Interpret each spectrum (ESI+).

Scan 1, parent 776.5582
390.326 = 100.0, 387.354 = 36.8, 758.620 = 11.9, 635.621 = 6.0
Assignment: Best ion formula, uncertain: C45H79NO7P+. This scan alone may not settle the call. Confidence 0.70. Retention 3361 s.

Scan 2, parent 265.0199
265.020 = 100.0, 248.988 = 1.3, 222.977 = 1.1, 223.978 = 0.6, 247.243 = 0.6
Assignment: Likely inorganic or metal-containing ion. Confidence 0.80. Retention 3335 s.

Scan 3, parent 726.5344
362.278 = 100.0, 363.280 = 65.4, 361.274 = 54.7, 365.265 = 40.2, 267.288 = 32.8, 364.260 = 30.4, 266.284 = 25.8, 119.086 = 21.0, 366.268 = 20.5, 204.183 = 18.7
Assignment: Best ion formula, uncertain: C41H75NO7P+. What was isolated is the M+2 isotope of that ion. Confidence 0.71. Retention 3319 s.

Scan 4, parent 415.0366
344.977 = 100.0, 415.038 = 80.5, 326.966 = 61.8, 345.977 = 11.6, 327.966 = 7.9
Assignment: Likely inorganic or metal-containing ion. Confidence 0.80. Retention 3334 s.

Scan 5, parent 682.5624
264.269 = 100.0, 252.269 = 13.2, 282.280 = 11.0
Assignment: Likely the lipid HexCer 34:1;O2 (C40H77NO8, [M+H-H2O]+). Confidence 0.81. Retention 3137 s.
Peak assignments: 252.269 = C17H34N+; 264.269 = C18H34N+; 282.280 = C18H36NO+

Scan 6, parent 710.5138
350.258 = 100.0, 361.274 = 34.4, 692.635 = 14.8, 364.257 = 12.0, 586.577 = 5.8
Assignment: Best ion formula, uncertain: C40H73NO7P+. Retention 3237 s.
Peak assignments: 361.274 = C23H37O3+

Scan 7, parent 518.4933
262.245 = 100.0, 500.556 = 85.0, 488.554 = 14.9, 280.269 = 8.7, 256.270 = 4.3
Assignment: Ion formula C34H64NO2+; adduct and structure open. This scan alone may not settle the call. Some main peaks are unassigned, so the spectrum may be mixed. Retention 3191 s.

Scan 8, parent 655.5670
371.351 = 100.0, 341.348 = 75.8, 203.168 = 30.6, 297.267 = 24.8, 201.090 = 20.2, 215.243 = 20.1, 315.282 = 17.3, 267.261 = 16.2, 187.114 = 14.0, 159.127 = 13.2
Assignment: Best ion formula, uncertain: C43H75O4+. This scan alone may not settle the call. Retention 3151 s.

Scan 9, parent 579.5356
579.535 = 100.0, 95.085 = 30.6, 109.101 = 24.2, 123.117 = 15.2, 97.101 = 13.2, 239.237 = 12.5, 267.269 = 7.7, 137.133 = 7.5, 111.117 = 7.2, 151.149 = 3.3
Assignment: Best ion formula, uncertain: C37H71O4+. Retention 3138 s.
Peak assignments: 95.085 = C7H11+; 97.101 = C7H13+; 109.101 = C8H13+; 111.117 = C8H15+; 123.117 = C9H15+; 137.133 = C10H17+; 151.149 = C11H19+; 239.237 = C16H31O+; 267.269 = C18H35O+; 579.535 = C37H71O4+ precursor

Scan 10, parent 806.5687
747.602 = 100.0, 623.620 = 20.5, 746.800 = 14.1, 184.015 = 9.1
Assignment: Best ion formula, uncertain: C46H81NO8P+. This scan alone may not settle the call. Retention 3226 s.

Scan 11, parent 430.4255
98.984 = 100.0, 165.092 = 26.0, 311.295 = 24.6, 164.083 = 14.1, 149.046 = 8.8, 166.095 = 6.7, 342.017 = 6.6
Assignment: Best ion formula, uncertain: C26H56NO3+. This ion alone may not settle the call. Some main peaks are unassigned, so the spectrum may be mixed. Retention 3269 s.

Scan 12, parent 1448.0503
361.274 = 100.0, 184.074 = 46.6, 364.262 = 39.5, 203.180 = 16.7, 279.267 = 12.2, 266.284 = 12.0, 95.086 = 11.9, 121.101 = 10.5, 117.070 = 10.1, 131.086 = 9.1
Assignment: Tentatively the lipid PE O-36:5 (C41H74NO7P, [2M+H]+). This ion alone may not settle the call. Confidence 0.52. Retention 3323 s.
Peak assignments: 95.086 = C7H11+; 117.070 = C9H9+; 121.101 = C9H13+; 131.086 = C10H11+; 184.074 = C5H15NO4P+; 203.180 = C15H23+; 266.284 = C18H36N+; 361.274 = C23H37O3+; 364.262 = C18H39NO4P+

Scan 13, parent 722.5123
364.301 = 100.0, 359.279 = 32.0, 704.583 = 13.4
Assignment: Tentatively the lipid PE 36:4 (C41H74NO8P, [M+H-H2O]+). Confidence 0.66. Retention 3193 s.
Peak assignments: 364.301 = C26H38N+

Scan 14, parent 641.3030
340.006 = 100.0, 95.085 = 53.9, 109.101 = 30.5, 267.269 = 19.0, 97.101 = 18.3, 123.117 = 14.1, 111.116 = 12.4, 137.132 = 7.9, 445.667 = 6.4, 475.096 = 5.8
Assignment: Low-mass fragments fit 137.132 C10H17+, 123.117 C9H15+, 109.101 C8H13+, 97.101 C7H13+, 95.085 C7H11+. Retention 3172 s.

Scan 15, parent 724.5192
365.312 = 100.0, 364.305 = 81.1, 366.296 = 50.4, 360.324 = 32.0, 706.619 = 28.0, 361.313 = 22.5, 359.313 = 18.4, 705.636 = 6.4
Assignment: Best ion formula, uncertain: C41H73NO7P+. What was isolated is the M+2 isotope of that ion. Retention 3197 s.

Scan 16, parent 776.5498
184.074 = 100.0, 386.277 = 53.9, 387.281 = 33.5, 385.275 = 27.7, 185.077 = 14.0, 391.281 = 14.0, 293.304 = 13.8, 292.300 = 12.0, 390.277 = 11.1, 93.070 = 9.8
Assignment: Best ion formula, uncertain: C45H77NO7P+. What was isolated is the M+2 isotope of that ion. Confidence 0.63. Retention 3303 s.

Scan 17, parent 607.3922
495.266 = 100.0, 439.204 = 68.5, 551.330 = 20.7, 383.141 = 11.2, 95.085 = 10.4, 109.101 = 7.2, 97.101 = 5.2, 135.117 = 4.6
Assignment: C38H56O4P+; most likely C38H55O4P as [M+H]+. No structure assigned. Confidence 0.85. Retention 3258 s.
Peak assignments: 95.085 = C7H11+; 97.101 = C7H13+; 109.101 = C8H13+; 135.117 = C10H15+; 383.141 = C22H24O4P+; 439.204 = C26H32O4P+; 495.266 = C30H40O4P+; 551.330 = C34H48O4P+ loss of C4H8
Chance of each structure for C38H55O4P [M+H]+: CC(C)(C)c1ccc(OP(=O)(Oc2ccc(C(C)(C)C)cc2C(C)(C)C)Oc2ccc(C(C)(C)C)cc2C(C)(C)C)cc1 (in silico) 0.16; (2-tert-butylphenyl) bis(2,4-ditert-butylphenyl) phosphate, CC(C)(C)c1ccc(OP(=O)(Oc2ccccc2C(C)(C)C)Oc2ccc(C(C)(C)C)cc2C(C)(C)C)c(C(C)(C)C)c1 0.04; something else 0.80

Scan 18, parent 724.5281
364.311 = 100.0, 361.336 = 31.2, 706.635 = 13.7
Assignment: Likely the lipid PE 36:3 (C41H76NO8P, [M+H-H2O]+). This scan alone may not settle the call. Confidence 0.75. Retention 3300 s.
Peak assignments: 361.336 = C24H43NO+•

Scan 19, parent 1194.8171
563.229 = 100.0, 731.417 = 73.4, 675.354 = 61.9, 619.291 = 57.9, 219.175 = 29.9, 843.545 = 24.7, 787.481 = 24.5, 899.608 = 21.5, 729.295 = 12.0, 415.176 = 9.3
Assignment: Best ion formula, uncertain: C73H112NO12+. Confidence 0.35. Retention 3348 s.
Peak assignments: 219.175 = C15H23O+; 415.176 = C23H27O7+; 675.354 = C40H51O9+; 729.295 = C41H45O12+; 731.417 = C44H59O9+; 787.481 = C48H67O9+

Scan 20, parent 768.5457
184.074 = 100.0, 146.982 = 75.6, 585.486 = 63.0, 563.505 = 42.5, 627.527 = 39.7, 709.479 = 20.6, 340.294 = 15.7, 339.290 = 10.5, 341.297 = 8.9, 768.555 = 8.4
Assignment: Best ion formula, uncertain: C43H77NO8P+. What was isolated is the M+2 isotope of that ion. Confidence 0.85. Retention 3242 s.

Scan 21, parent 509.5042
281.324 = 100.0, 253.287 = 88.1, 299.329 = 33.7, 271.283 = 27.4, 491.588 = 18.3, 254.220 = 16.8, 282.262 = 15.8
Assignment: Ion formula C32H65N2O2+; adduct and structure open. This scan alone may not settle the call. Some main peaks are unassigned, so the spectrum may be mixed. Retention 3247 s.

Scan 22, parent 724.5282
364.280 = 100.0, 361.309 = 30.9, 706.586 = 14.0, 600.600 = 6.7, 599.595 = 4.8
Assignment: Ion formula C41H75NO7P+; adduct and structure open. This scan alone may not settle the call. Retention 3361 s.

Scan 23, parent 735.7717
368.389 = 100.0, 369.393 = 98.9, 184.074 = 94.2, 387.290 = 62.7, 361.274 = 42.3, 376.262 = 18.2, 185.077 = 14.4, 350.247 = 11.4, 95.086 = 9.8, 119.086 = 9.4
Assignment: The ion at 368.389 would be the monomer if this is a proton-bound dimer. Low-mass fragments fit 119.086 C9H11+, 95.086 C7H11+. Retention 3252 s.

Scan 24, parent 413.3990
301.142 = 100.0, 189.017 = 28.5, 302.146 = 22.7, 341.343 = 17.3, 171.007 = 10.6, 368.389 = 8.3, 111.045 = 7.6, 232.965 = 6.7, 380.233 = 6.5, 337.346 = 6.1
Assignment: Best ion formula, uncertain: C26H53O3+. This scan alone may not settle the call. Retention 3263 s.

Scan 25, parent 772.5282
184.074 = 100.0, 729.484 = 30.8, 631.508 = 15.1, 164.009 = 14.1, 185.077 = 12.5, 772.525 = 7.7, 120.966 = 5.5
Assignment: Best ion formula, uncertain: C43H76NNaO7P+. Confidence 0.76. Retention 3351 s.
Peak assignments: 164.009 = C2H8NNaO4P+; 729.484 = C41H71NaO7P+ loss of C2H5N; 772.525 = C43H76NNaO7P+ precursor

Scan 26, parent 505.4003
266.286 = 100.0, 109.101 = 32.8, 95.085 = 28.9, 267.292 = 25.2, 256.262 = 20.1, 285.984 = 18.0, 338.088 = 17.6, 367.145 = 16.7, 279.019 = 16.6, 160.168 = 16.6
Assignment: Best ion formula, uncertain: C30H53N2O4+. This scan alone may not settle the call. Confidence 0.73. Retention 3230 s.
Peak assignments: 95.085 = C7H11+; 109.101 = C8H13+; 266.286 = C18H36N+

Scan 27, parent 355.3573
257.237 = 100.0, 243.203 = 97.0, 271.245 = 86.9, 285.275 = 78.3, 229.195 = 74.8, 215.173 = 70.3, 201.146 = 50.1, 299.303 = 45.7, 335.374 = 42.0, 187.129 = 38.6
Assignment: Ion formula C23H47O2+; adduct and structure open. This scan alone may not settle the call. Some main peaks are unassigned, so the spectrum may be mixed. Retention 3382 s.

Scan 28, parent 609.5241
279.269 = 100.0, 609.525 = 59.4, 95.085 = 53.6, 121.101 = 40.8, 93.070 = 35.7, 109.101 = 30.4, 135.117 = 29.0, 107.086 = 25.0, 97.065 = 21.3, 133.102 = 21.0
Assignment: Candidate ion formulas, none certain: C41H69O3+ (94% of fragment height). If right, neutral C41H68O3, [M+H]+. Under C41H69O3+: fragments: 279.269 C19H35O+, 135.117 C10H15+, 133.102 C10H13+, 121.101 C9H13+, 109.101 C8H13+, 107.086 C8H11+, 97.065 C6H9O+, 95.085 C7H11+, 93.070 C7H9+. Retention 3347 s.

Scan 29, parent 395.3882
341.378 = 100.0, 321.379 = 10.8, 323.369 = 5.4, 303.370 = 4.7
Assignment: Best ion formula, uncertain: C26H51O2+. Confidence 0.73. Retention 3261 s.
Peak assignments: 341.378 = C23H49O+ loss of C3H2O

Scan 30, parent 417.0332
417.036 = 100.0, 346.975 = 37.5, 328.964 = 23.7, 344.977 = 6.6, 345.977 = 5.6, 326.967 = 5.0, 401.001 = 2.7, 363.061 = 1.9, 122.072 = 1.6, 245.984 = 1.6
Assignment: Likely inorganic or metal-containing ion. Confidence 0.80. Retention 3338 s.

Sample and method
Sample origin: Homo sapiens
Acquired on: LTQ Orbitrap Velos
Treatment: MERS-CoV delta16 mutant infection
Material: Calu-3 2B4 cells
Method: lipidomics, positive mode
Time: 24 hours
Title: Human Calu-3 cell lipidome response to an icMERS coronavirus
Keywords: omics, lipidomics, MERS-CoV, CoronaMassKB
